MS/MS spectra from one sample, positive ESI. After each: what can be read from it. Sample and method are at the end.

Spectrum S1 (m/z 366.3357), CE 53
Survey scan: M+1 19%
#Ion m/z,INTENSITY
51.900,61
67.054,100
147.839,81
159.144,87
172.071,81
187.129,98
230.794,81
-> Ion formula probably C23H44NO2+. This scan alone may not settle the call. Some main peaks are unassigned, so the spectrum may be mixed. Elutes at 1814 s.

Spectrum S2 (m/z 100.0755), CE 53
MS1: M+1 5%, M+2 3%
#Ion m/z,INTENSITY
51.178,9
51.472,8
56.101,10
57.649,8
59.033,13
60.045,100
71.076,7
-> Ion formula C5H10NO+; adduct and structure open. Confidence 0.99. Elutes at 1814 s.
Peak formulas, by exact mass: m/z 60.045 C2H6NO+

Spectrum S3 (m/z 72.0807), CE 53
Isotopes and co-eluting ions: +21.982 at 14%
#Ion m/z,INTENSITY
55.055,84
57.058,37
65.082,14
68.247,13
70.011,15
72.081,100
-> Likely formula C4H9N ([M+H]+, ion C4H10N+). Confidence 0.92. Elutes at 1814 s.
Candidates for C4H9N [M+H]+, with the chance of each: Pyrrolidine, C1CCNC1 (0.33); N-methylprop-1-en-2-amine, C=C(C)NC (0.03); something else (0.64)
Peak formulas, by exact mass: m/z 55.055 C4H7+; m/z 72.081 C4H10N+ (precursor)

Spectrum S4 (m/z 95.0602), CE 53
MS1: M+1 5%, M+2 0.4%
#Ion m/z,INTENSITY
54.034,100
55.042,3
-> Ion formula C5H7N2+; adduct and structure open. Confidence 1.00. Elutes at 1817 s.
Peak formulas, by exact mass: m/z 54.034 C3H4N+

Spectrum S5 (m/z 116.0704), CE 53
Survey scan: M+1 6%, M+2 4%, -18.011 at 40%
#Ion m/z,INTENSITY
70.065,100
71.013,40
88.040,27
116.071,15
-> [M+H]+ of C5H9NO2; best candidate, uncertain: Proline, O=C(O)C1CCCN1. Class: Carboxylic acids and derivatives. Confidence 0.59. Elutes at 1817 s.
Candidates for C5H9NO2 [M+H]+, with the chance of each: Proline, O=C(O)C1CCCN1 (0.59); something else (0.41)
Peak formulas, by exact mass: m/z 70.065 C4H8N+; m/z 71.013 C3H3O2+; m/z 88.040 C3H6NO2+; m/z 116.071 C5H10NO2+ (precursor)

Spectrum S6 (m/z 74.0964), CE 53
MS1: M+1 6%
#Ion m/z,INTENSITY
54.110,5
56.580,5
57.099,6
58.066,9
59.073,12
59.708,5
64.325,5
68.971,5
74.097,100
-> Likely formula C4H11N ([M+H]+, ion C4H12N+). Elutes at 1817 s.

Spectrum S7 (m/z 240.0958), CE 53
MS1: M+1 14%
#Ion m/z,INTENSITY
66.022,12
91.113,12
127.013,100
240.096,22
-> Ion formula C13H17ClNO+; adduct and structure open. What was isolated is the M+2 isotope of that ion. Elutes at 1817 s.

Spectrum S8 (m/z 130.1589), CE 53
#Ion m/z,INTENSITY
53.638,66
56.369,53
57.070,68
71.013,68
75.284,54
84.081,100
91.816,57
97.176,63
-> Ion formula C8H20N+; adduct and structure open. Some main peaks are unassigned, so the spectrum may be mixed. The spectrum may be mixed. Elutes at 1817 s.

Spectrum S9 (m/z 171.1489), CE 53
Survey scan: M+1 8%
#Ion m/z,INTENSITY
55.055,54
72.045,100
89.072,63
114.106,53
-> Likely formula C9H18N2O ([M+H]+, ion C9H19N2O+). Class: Organic carbonic acids and derivatives. Confidence 0.88. Elutes at 1817 s.
Candidates for C9H18N2O [M+H]+, with the chance of each: 3-Cyclohexyl-1,1-dimethylurea, CN(C)C(=O)NC1CCCCC1 (0.37); 1-Cyclohexyl-3-ethylurea, CCNC(=O)NC1CCCCC1 (0.05); something else (0.58)
Peak formulas, by exact mass: m/z 55.055 C4H7+; m/z 72.045 C3H6NO+; m/z 89.072 C3H9N2O+

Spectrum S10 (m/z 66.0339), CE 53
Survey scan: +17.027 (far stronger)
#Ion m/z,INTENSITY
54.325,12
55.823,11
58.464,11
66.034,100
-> Ion formula probably C4H4N+. Another ion of the same compound would help confirm this. Elutes at 1818 s.

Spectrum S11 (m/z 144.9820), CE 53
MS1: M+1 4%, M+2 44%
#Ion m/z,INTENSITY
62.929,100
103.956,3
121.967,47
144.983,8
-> Reads as inorganic or metal-containing ion. Confidence 0.80. Elutes at 1820 s.

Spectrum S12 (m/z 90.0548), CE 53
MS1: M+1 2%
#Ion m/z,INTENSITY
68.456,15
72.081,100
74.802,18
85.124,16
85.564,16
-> Ion formula C3H8NO2+; adduct and structure open. This scan alone may not settle the call. Some main peaks are unassigned, so the spectrum may be mixed. Elutes at 1820 s.

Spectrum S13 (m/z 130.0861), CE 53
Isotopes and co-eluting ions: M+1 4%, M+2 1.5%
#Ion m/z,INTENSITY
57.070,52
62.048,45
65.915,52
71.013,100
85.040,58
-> Ion formula C6H12NO2+; adduct and structure open. Elutes at 1821 s.

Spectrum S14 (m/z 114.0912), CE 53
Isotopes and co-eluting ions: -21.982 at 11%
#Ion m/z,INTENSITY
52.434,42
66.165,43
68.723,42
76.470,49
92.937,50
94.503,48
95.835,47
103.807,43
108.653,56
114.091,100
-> Ion formula probably C6H12NO+. This scan alone may not settle the call. Some main peaks are unassigned, so the spectrum may be mixed. Elutes at 1821 s.

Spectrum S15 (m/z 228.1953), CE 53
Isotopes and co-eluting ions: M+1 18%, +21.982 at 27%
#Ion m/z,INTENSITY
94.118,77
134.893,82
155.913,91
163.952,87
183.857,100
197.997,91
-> Ion formula probably C13H26NO2+. Some main peaks are unassigned, so the spectrum may be mixed. Elutes at 1821 s.

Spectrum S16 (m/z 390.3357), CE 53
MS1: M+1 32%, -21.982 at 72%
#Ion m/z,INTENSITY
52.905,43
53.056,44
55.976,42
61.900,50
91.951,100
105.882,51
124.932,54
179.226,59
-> Ion formula C25H44NO2+; adduct and structure open. This scan alone may not settle the call. Some main peaks are unassigned, so the spectrum may be mixed. Elutes at 1821 s.

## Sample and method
Source: Rattus norvegicus
Instrument: Thermo Q Exactive Orbitrap
Health: chronic social isolation (depression model)
Treatment: fluoxetine
Time: 3 weeks treatment
Material: serum
Dose: 15 mg/kg/day
This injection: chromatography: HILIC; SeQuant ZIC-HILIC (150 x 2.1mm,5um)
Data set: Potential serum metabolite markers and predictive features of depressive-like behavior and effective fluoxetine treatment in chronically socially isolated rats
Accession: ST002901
